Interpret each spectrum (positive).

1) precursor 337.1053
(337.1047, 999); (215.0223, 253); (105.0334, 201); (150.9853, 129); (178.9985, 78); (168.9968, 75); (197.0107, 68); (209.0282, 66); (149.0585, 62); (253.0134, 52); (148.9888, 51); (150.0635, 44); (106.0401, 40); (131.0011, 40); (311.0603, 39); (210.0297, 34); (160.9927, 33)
Tentative composition C18H18NaO5+. A better scan would help confirm this. It comes off at 12.5 min.

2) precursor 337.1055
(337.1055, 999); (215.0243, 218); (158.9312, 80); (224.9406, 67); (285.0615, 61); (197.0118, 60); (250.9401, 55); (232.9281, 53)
Tentative composition C18H18NaO5+. A better scan would help confirm this. It comes off at 12.3 min.

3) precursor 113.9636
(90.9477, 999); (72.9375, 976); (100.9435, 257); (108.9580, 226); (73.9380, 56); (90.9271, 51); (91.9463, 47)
Likely inorganic or metal-containing ion. It comes off at 12.3 min.

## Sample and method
Organism: Homo sapiens
MS platform: maXis
Preparation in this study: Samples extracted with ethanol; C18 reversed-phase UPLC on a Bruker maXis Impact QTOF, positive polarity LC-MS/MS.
Clinical group: healthy late preterm infant
Method: C18 RP-UPLC maXis Impact positive mode
Material: feces
Accession: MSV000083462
